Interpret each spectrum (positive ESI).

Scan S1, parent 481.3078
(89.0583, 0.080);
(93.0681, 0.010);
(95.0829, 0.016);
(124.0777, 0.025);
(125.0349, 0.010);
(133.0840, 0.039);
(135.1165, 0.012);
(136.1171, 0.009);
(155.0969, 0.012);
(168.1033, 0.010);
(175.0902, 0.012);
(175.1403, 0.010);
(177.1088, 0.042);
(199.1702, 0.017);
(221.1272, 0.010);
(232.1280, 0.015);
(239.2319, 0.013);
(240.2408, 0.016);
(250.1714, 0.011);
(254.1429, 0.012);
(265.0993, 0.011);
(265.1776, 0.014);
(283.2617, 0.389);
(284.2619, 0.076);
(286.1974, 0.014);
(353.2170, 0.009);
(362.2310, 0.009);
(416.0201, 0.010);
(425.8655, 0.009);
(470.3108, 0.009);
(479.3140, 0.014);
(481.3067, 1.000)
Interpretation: Ion formula probably C29H46KO3+. This ion alone may not settle the call. Estimated probability 0.62. Eluted at 7.4 min.
Peak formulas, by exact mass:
- 283.2617 = C18H35O2+ (loss of C11H11KO)
- 481.3067 = precursor

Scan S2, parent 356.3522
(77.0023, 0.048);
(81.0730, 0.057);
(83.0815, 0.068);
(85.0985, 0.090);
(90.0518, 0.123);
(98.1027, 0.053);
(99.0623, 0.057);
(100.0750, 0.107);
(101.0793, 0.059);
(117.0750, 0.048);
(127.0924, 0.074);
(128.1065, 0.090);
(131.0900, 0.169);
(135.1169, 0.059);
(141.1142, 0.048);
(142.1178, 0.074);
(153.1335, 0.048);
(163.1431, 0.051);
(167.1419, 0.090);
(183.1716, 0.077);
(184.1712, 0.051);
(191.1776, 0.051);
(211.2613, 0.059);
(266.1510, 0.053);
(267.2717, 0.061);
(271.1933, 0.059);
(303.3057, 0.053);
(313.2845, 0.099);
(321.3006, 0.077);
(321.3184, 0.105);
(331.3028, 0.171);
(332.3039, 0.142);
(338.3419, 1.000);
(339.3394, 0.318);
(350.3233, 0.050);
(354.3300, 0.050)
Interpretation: C22H46NO2+; most likely C22H45NO2 as [M+H]+. No structure assigned. Estimated probability 0.71. Eluted at 7.1 min.
Peak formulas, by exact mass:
- 100.0750 = C5H10NO+
- 128.1065 = C7H14NO+
- 135.1169 = C10H15+
- 167.1419 = C11H19O+ (loss of C11H27NO)
- 303.3057 = C22H39+ (loss of 2 H2O + NH3)
- 338.3419 = C22H44NO+ (loss of H2O)

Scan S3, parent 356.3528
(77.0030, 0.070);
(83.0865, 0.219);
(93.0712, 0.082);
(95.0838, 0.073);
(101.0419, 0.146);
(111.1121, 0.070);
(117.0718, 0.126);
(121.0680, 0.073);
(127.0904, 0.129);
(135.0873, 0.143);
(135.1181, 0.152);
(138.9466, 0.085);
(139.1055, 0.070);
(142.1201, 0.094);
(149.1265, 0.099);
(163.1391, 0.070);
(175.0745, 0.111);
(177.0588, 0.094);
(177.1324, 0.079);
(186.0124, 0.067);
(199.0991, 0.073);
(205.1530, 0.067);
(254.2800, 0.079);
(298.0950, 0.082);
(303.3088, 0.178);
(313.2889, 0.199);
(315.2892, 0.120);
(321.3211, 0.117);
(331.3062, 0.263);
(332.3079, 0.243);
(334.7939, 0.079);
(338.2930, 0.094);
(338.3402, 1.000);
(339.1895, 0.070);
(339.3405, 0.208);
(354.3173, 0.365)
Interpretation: Composition C22H46NO2+; not identified further. Much of the strong signal is not assigned to this ion. Eluted at 7.2 min.

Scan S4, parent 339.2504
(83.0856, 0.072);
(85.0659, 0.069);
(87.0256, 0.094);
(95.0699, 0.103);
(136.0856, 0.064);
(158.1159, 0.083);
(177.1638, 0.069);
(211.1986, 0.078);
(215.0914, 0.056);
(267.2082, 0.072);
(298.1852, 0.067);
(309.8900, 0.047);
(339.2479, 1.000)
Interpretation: Ion formula probably C18H36NaO4+. This scan alone may not settle the call. Eluted at 7.0 min.

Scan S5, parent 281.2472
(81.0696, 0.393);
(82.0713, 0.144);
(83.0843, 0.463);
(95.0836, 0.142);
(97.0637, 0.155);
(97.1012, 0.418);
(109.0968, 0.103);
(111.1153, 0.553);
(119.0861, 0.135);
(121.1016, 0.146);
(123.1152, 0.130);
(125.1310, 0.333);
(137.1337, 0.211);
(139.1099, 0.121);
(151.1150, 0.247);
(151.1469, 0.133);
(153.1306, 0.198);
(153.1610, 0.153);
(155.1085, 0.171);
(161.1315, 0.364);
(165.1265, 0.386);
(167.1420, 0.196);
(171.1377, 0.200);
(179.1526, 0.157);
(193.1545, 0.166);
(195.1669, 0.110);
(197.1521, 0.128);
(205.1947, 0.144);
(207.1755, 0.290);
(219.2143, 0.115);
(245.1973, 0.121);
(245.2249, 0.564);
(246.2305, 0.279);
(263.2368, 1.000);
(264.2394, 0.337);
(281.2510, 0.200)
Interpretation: Composition C18H33O2+; not identified further. This scan alone may not settle the call. Eluted at 7.3 min.

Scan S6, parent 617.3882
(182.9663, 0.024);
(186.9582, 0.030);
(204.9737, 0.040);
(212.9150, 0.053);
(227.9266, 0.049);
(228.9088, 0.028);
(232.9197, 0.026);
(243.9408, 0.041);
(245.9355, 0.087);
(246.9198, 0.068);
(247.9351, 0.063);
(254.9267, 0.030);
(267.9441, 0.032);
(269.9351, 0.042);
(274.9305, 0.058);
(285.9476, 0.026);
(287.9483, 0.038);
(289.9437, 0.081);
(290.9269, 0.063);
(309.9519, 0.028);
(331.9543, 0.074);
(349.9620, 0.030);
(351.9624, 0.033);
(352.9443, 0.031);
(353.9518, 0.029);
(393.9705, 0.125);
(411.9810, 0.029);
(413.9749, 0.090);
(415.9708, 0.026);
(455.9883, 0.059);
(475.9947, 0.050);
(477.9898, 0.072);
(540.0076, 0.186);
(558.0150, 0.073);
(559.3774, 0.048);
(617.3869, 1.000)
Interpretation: Ion formula probably C30H58NaO11+. This scan alone may not settle the call. Eluted at 6.9 min.

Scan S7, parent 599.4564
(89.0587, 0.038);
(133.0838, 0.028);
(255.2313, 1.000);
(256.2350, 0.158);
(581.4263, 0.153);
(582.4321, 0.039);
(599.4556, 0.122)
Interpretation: Ion formula probably C31H65O10+. The selected precursor is its M+2 isotope peak. Estimated probability 0.65. Eluted at 7.0 min.

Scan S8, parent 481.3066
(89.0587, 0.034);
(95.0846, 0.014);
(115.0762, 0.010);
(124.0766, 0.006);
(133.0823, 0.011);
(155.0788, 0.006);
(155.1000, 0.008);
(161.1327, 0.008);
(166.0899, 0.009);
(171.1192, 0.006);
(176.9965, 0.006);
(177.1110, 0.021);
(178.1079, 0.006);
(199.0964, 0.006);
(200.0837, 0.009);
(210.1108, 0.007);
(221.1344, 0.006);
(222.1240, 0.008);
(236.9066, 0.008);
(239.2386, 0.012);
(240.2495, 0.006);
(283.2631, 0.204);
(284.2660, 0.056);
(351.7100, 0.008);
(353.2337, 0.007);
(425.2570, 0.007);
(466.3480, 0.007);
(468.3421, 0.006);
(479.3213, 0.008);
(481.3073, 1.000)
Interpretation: Small ions: 95.0846 C7H11+, 89.0587 C4H9O2+. Eluted at 7.4 min.

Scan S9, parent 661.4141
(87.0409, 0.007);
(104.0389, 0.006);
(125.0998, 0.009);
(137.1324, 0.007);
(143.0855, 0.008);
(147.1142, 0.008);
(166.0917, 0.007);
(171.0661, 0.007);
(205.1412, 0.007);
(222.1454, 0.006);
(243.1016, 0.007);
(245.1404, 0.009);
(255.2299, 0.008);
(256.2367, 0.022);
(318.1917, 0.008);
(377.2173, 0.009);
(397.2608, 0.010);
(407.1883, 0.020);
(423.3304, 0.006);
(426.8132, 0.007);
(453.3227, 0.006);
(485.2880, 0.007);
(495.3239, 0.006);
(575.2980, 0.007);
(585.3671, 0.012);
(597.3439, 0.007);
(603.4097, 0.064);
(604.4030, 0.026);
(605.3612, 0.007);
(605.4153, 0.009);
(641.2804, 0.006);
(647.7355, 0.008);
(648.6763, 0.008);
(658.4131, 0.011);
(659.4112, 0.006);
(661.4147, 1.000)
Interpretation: Composition C32H62NaO12+; not identified further. This scan alone may not settle the call. Eluted at 6.9 min.

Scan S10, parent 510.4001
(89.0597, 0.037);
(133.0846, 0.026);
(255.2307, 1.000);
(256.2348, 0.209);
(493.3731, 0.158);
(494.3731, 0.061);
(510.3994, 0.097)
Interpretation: Tentatively CCCCCCCCCCCCCC(=O)OCCOCCOCCOCCOCCOCCO or a related isomer (C26H52O8, [M+NH4]+). Likely class: Fatty Acyls. Estimated probability 0.60. Eluted at 7.0 min.
Peak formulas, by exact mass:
- 255.2307 = C16H31O2+
- 493.3731 = C26H53O8+ (loss of NH3)
- 510.3994 = precursor
Possible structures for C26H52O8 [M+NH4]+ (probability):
- CCCCCCCCCCCCCC(=O)OCCOCCOCCOCCOCCOCCO (0.60)
- other (0.40)

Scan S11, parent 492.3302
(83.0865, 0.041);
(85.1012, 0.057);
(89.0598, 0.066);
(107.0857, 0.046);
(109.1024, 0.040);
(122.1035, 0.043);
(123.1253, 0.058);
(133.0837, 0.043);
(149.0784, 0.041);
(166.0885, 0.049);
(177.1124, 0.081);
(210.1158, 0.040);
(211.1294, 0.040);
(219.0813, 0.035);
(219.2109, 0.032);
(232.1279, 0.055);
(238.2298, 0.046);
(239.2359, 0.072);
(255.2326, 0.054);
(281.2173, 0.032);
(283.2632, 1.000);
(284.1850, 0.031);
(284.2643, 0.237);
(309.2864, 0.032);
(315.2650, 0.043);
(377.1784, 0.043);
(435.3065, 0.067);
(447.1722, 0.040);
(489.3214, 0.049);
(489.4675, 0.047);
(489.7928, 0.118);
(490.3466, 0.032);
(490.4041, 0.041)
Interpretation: Ion formula probably C28H46NO6+. This scan alone may not settle the call. Estimated probability 0.84. Eluted at 7.4 min.
Peak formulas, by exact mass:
- 85.1012 = C6H13+
- 107.0857 = C8H11+
- 239.2359 = C16H31O+
- 255.2326 = C16H31O2+
- 283.2632 = C18H35O2+

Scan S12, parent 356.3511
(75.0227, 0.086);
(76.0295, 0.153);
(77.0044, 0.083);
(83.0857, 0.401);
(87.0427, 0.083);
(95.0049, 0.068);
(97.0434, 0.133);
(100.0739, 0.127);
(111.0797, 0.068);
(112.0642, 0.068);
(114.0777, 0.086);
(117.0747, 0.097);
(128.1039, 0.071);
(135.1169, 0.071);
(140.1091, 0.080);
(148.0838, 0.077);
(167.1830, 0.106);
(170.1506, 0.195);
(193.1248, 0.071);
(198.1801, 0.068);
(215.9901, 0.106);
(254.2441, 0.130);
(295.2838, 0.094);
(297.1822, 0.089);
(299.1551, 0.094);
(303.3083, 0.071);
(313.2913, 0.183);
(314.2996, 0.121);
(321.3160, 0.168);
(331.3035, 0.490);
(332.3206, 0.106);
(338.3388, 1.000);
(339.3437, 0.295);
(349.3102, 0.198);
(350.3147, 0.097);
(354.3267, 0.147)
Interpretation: Ion formula probably C22H46NO2+. Much of the strong signal is not assigned to this ion. Eluted at 7.1 min.

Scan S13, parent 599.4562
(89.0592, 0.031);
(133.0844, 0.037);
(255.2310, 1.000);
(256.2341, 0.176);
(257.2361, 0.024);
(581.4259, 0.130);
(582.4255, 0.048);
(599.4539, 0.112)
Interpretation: Ion formula probably C40H59N2O2+. This spectrum alone may not be enough to confirm it. Estimated probability 0.69. Eluted at 6.9 min.
Peak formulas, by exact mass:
- 255.2310 = C16H31O2+
- 599.4539 = precursor
Possible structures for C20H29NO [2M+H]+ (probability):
- 2-Undecyl-4(1H)-quinolinone, CCCCCCCCCCCc1cc(=O)c2ccccc2[nH]1 (0.30)
- other (0.70)

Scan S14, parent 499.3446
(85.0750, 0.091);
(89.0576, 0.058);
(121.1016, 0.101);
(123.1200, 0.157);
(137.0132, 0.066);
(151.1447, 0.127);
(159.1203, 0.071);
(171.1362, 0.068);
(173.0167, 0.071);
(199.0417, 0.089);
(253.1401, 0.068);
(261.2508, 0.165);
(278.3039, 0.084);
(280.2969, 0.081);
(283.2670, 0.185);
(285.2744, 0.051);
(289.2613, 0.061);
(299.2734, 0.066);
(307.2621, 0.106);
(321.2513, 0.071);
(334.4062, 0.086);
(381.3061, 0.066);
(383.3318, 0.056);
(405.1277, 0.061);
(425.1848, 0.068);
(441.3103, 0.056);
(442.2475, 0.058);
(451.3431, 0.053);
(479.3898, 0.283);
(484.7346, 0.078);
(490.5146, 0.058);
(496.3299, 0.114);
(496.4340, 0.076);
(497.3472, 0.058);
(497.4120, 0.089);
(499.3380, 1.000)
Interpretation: Small ions: 121.1016 C9H13+, 85.0750 C4H9N2+. Eluted at 7.3 min.

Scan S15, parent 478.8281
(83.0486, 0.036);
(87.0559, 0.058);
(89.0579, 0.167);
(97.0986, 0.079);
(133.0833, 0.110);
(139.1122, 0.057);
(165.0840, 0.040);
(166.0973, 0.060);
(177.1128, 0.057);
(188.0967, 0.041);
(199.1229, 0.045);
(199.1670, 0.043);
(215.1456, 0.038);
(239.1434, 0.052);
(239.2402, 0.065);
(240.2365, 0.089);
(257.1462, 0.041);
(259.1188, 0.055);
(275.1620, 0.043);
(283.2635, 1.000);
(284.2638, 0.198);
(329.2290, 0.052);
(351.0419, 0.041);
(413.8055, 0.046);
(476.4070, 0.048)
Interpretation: Small ions: 139.1122 C9H15O+, 87.0559 C3H7N2O+. Eluted at 7.4 min.

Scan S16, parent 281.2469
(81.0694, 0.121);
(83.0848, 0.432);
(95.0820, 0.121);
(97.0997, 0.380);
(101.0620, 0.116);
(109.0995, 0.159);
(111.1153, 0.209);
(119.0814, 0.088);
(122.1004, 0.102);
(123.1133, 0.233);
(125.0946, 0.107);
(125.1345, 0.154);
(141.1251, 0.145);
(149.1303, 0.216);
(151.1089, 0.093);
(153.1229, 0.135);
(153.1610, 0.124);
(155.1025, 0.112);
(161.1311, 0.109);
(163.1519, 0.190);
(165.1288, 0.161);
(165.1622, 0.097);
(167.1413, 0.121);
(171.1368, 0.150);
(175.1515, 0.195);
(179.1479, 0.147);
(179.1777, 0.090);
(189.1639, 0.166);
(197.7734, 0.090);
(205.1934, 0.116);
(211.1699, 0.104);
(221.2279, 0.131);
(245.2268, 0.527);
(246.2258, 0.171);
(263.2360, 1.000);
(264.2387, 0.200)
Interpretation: Composition C18H33O2+; not identified further. This scan alone may not settle the call. Much of the strong signal is not assigned to this ion. Eluted at 7.4 min.

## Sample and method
Sample origin: Homo sapiens
Acquired on: maXis impact HD
Study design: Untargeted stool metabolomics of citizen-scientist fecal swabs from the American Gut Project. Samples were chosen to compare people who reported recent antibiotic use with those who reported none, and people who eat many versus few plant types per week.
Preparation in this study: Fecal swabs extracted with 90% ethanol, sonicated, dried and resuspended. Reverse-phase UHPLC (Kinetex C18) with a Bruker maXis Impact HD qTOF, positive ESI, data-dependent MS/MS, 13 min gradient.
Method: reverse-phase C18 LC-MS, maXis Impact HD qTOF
Extract: 90% ethanol-water
Material: stool (fecal swab)
Dataset: American Gut Phase 1 - Metabolomics
Tags: human, stool, fecal, metabolome
